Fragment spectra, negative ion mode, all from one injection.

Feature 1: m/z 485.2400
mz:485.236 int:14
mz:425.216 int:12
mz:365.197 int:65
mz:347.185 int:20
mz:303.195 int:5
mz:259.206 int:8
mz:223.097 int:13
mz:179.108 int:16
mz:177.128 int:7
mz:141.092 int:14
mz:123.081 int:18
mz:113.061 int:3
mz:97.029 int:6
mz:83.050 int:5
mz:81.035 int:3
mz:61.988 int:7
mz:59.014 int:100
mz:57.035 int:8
Best ion formula, uncertain: C24H37O10-. Estimated probability 0.61. Energy setting: 27.5.
Peaks:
  485.236 C24H37O10- precursor
  365.197 C20H29O6-
  259.206 C18H27O-
  223.097 C12H15O4-
  179.108 C11H15O2-
  177.128 C12H17O-
  141.092 C8H13O2-
  123.081 C8H11O-
  97.029 C5H5O2-
  83.050 C5H7O-
  59.014 C2H3O2-
  57.035 C3H5O-

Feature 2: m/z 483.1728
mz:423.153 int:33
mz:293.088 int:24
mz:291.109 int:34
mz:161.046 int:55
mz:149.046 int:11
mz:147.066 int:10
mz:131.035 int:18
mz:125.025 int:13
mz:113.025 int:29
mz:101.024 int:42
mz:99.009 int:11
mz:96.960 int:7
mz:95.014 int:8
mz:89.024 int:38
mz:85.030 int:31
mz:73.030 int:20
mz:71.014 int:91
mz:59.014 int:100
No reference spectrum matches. Candidate ion formulas, none certain: C19H31O14- (score 0.78, explains 97%). Assuming C19H31O14-: fragment formulas: 423.153 C17H27O12-, 293.088 C11H17O9-, 291.109 C12H19O8-, 161.046 C6H9O5-, 149.046 C5H9O5-, 147.066 C6H11O4-, 131.035 C5H7O4-, 125.025 C6H5O3-, 113.025 C5H5O3-, 101.024 C4H5O3-, 99.009 C4H3O3-, 95.014 C5H3O2-, 89.024 C3H5O3-, 85.030 C4H5O2-, 73.030 C3H5O2-, 71.014 C3H3O2-, 59.014 C2H3O2-. Precursor loses C2H4O2 to 423.153. Energy setting: 27.5.

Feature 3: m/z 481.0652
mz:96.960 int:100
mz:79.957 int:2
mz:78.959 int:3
Reads as inorganic or metal-containing ion. Estimated probability 0.80. Energy setting: 27.5.

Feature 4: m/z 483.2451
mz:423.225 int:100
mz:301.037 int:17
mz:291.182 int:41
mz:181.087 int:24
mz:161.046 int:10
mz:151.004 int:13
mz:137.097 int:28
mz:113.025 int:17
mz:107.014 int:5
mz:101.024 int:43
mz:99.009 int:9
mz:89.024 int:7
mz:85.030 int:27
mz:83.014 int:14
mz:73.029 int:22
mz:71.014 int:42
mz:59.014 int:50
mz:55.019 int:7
Likely formula C19H36O10 ([M+CH3COO]-, ion C21H39O12-). Class: Fatty Acyls. Estimated probability 0.89. Energy setting: 27.5.
Candidates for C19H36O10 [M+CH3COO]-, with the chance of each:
  CCCCCCCCOC1OC(COC2OCC(O)C(O)C2O)C(O)C(O)C1O 0.10
  other 0.90
Peaks:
  423.225 C19H35O10-
  291.182 C14H27O6-
  181.087 C10H13O3-
  161.046 C6H9O5-
  137.097 C9H13O-
  113.025 C5H5O3-
  101.024 C4H5O3-
  99.009 C4H3O3-
  89.024 C3H5O3-
  85.030 C4H5O2-
  83.014 C4H3O2-
  73.029 C3H5O2-
  71.014 C3H3O2-
  59.014 C2H3O2-
  55.019 C3H3O-

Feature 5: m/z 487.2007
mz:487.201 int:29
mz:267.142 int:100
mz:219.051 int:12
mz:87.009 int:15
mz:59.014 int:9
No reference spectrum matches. Candidate ion formulas, none certain: C23H35O9S- (score 0.48, explains 91%). Small ions: 87.009 C3H3O3-, 59.014 C2H3O2-. Energy setting: 27.5.

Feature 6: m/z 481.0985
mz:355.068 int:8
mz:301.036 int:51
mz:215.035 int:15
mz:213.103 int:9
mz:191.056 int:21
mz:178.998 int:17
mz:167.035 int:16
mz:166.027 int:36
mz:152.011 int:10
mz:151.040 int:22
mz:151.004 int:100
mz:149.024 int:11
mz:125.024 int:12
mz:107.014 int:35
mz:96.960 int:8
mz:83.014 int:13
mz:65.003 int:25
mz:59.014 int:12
Tentatively O=C1c2c(O)cc(O)cc2OC(c2cc(O)c(O)c(O)c2)C1OC1OC(CO)C(O)C(O)C1O or a related isomer (C21H22O13, [M-H]-). Class: Flavonoids. Estimated probability 0.65. Energy setting: 27.5.
Candidates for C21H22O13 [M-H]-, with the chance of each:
  O=C1c2c(O)cc(O)cc2OC(c2cc(O)c(O)c(O)c2)C1OC1OC(CO)C(O)C(O)C1O 0.65
  O=C1c2c(O)cc(O)cc2OC(c2ccc(O)c(O)c2)C1(O)OC1OC(CO)C(O)C(O)C1O 0.05
  other 0.30
Peaks:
  355.068 C15H15O10-
  301.036 C15H9O7-
  215.035 C12H7O4-
  191.056 C7H11O6-
  167.035 C8H7O4-
  166.027 C8H6O4-•
  152.011 C7H4O4-•
  151.040 C8H7O3-
  149.024 C8H5O3-
  125.024 C6H5O3-
  83.014 C4H3O2-
  65.003 C4HO-
  59.014 C2H3O2-

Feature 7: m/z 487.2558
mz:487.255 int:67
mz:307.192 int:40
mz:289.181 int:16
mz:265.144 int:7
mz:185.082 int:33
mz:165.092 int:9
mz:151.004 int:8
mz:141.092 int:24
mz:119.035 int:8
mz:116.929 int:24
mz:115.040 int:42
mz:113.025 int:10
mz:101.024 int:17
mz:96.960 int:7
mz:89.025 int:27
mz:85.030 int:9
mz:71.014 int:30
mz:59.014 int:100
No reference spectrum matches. Candidate ion formulas, none certain: C24H39O10- (score 0.59, explains 88%); C25H35N4O6- (score 0.17, explains 88%). If right, neutral C24H40O10, [M-H]-. Assuming C24H39O10-: fragments: 307.192 C18H27O4-, 289.181 C18H25O3-, 265.144 C15H21O4-, 185.082 C9H13O4-, 165.092 C10H13O2-, 141.092 C8H13O2-, 119.035 C4H7O4-, 115.040 C5H7O3-, 113.025 C5H5O3-, 101.024 C4H5O3-, 89.025 C3H5O3-, 85.030 C4H5O2-, 71.014 C3H3O2-, 59.014 C2H3O2-. Precursor loses C6H12O6 to 307.192. Energy setting: 27.5.

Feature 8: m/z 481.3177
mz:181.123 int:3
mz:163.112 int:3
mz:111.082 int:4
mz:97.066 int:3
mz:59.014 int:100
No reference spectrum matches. Candidate ion formulas, none certain: C27H45O7- (score 0.74, explains 90%). If right, neutral C27H46O7, [M-H]-. Assuming C27H45O7-: assigned ions: 111.082 C7H11O-, 59.014 C2H3O2-. Energy setting: 27.5.

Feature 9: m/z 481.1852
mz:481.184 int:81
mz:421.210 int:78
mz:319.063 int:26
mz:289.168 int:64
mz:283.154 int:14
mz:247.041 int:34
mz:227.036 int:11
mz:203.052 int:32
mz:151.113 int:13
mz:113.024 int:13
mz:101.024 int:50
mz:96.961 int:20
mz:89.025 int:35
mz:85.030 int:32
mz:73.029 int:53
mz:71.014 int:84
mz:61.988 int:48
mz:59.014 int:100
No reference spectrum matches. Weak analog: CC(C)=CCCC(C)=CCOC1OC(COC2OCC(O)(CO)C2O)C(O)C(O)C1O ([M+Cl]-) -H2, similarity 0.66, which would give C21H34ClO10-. No confident formula. Small ions: 151.113 C10H15O-, 113.024 C5H5O3-, 101.024 C4H5O3-, 89.025 C3H5O3-, 85.030 C4H5O2-, 73.029 C3H5O2-, 71.014 C3H3O2-, 59.014 C2H3O2-. Possible markers: 89.025 (lactate). Energy setting: 27.5.

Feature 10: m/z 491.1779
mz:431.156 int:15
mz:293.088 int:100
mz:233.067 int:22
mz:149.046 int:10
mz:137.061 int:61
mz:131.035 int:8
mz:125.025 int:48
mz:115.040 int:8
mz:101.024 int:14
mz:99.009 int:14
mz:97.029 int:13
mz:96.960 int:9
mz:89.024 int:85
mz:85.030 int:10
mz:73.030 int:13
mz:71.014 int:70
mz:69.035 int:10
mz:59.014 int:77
Tentatively OCCc1ccc(OC2OC(COC3OCC(O)(CO)C3O)C(O)C(O)C2O)cc1 or a related isomer (C19H28O11, [M+CH3COO]-). Estimated probability 0.50. Energy setting: 27.5.
Candidates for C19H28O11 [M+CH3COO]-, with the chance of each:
  OCCc1ccc(OC2OC(COC3OCC(O)(CO)C3O)C(O)C(O)C2O)cc1 0.18
  other 0.82
Peaks:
  431.156 C19H27O11-
  293.088 C11H17O9-
  233.067 C9H13O7-
  149.046 C5H9O5-
  137.061 C8H9O2-
  131.035 C5H7O4-
  125.025 C6H5O3-
  115.040 C5H7O3-
  101.024 C4H5O3-
  99.009 C4H3O3-
  97.029 C5H5O2-
  89.024 C3H5O3-
  85.030 C4H5O2-
  73.030 C3H5O2-
  71.014 C3H3O2-
  69.035 C4H5O-
  59.014 C2H3O2-

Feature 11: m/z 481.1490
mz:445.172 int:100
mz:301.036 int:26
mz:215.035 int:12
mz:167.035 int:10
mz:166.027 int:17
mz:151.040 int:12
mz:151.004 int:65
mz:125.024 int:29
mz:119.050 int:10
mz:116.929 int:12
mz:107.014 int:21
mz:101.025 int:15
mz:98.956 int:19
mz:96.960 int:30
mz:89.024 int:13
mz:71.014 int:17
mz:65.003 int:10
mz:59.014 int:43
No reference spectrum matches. No confident formula. Precursor loses HCl to 445.172. Small ions: 125.024 C6H5O3-, 101.025 C4H5O3-, 89.024 C3H5O3-, 71.014 C3H3O2-, 59.014 C2H3O2-. Energy setting: 27.5.

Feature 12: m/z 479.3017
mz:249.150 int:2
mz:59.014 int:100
Likely formula C27H44O7 ([M-H]-, ion C27H43O7-). Estimated probability 0.71. Energy setting: 27.5.
Peaks:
  59.014 C2H3O2-

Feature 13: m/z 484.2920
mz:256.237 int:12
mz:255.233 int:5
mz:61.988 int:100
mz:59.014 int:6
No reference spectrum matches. Candidate ion formulas, none certain: C25H42NO8- (score 0.73, explains 75%). Assuming C25H42NO8-: assigned ions: 255.233 C16H31O2-, 59.014 C2H3O2-. Energy setting: 27.5.

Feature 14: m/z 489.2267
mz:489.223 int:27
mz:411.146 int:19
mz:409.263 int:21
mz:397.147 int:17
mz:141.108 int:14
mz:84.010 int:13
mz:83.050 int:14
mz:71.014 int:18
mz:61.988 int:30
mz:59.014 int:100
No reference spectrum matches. No confident formula. Small ions: 84.010 C3H2NO2-, 83.050 C5H7O-, 71.014 C3H3O2-, 59.014 C2H3O2-. Energy setting: 27.5.

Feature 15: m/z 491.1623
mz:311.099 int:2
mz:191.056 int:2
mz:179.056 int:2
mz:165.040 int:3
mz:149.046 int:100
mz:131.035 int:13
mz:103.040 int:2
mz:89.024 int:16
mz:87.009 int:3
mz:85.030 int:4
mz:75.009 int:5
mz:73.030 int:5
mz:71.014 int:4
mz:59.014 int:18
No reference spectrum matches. No confident formula. Small ions: 149.046 C5H9O5-, 89.024 C3H5O3-, 59.014 C2H3O2-. Possible markers: 89.024 (lactate). Energy setting: 27.5.

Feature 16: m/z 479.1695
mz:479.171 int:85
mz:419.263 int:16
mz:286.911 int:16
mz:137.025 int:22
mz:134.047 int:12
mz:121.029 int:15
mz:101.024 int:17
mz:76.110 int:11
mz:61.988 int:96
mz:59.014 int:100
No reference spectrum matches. No confident formula. Small ions: 134.047 C5H4N5-, 101.024 C4H5O3-, 59.014 C2H3O2-. Energy setting: 27.5.

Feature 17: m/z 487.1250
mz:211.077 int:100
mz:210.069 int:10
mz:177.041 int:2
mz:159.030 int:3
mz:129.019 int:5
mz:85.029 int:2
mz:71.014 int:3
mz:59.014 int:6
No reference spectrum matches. Candidate ion formulas, none certain: C24H23O11- (score 0.89, explains 96%). If right, neutral C24H24O11, [M-H]-. Assuming C24H23O11-: fragment formulas: 211.077 C14H11O2-, 129.019 C5H5O4-, 59.014 C2H3O2-. Energy setting: 27.5.

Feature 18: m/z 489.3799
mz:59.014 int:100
Best ion formula, uncertain: C27H53O7-. Estimated probability 0.78. Energy setting: 27.5.
Peaks:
  59.014 C2H3O2-

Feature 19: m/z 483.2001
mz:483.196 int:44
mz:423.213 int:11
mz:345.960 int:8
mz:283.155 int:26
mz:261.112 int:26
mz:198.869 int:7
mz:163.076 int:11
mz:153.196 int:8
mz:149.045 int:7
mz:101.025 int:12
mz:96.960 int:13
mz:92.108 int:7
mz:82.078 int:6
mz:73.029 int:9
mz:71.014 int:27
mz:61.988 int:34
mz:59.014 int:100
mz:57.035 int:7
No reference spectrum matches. No confident formula. Small ions: 101.025 C4H5O3-, 73.029 C3H5O2-, 71.014 C3H3O2-, 59.014 C2H3O2-, 57.035 C3H5O-. Energy setting: 27.5.

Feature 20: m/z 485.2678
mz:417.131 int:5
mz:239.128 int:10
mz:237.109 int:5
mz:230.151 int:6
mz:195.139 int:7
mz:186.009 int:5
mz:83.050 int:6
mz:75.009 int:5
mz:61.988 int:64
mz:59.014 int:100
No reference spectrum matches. No confident formula. Small ions: 83.050 C5H7O-, 75.009 C2H3O3-, 59.014 C2H3O2-. Energy setting: 27.5.

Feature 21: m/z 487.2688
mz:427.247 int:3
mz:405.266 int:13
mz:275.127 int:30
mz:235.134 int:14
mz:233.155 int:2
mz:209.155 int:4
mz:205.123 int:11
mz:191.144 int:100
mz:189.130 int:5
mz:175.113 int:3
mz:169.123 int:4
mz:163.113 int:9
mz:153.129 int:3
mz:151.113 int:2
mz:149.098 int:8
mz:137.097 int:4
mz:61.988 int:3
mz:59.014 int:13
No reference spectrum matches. No confident formula. Small ions: 163.113 C11H15O-, 149.098 C10H13O-, 59.014 C2H3O2-. Energy setting: 27.5.

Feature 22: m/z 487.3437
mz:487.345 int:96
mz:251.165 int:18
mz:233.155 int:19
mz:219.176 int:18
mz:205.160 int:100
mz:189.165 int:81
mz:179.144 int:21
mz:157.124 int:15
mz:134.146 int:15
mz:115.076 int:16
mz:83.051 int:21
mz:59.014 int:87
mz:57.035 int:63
Best ion formula, uncertain: C30H47O5-. Estimated probability 0.80. Energy setting: 27.5.
Peaks:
  487.345 C30H47O5- precursor
  251.165 C15H23O3-
  233.155 C15H21O2-
  219.176 C15H23O-
  205.160 C14H21O-
  189.165 C14H21-
  179.144 C12H19O-
  157.124 C9H17O2-
  115.076 C6H11O2-
  83.051 C5H7O-
  59.014 C2H3O2-
  57.035 C3H5O-

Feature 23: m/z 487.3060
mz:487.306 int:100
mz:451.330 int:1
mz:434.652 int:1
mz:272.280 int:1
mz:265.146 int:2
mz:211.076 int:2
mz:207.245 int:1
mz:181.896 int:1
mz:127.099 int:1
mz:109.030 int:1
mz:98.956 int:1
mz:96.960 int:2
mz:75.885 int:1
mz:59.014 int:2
Best ion formula, uncertain: C29H43O6-. Energy setting: 27.5.

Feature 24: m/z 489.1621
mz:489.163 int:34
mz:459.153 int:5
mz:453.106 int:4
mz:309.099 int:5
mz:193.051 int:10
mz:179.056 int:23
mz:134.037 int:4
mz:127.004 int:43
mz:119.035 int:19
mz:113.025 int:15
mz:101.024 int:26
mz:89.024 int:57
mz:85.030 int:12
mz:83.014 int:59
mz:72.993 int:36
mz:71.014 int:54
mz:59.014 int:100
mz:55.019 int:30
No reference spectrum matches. Candidate ion formulas, none certain: C22H25N4O9- (score 0.14, explains 94%). Small ions: 127.004 C5H3O4-, 113.025 C5H5O3-, 101.024 C4H5O3-, 89.024 C3H5O3-, 85.030 C4H5O2-, 83.014 C4H3O2-, 72.993 C2HO3-, 71.014 C3H3O2-, 59.014 C2H3O2-, 55.019 C3H3O-. Possible markers: 89.024 (lactate). Energy setting: 27.5.

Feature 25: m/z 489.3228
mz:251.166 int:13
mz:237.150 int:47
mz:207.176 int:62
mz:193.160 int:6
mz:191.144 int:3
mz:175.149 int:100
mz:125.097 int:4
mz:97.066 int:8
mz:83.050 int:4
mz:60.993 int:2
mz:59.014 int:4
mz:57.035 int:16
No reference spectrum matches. Candidate ion formulas, none certain: C29H45O6- (score 0.84, explains 98%). If right, neutral C29H46O6, [M-H]-. Assuming C29H45O6-: fragments: 251.166 C15H23O3-, 237.150 C14H21O3-, 207.176 C14H23O-, 193.160 C13H21O-, 175.149 C13H19-, 97.066 C6H9O-, 57.035 C3H5O-. Energy setting: 27.5.

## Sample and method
Study organism: Illicium henryi
Acquired on: Q Exactive
Dataset: Reference metabolome of Illicium henryi, several tissues, redundant spectra removed
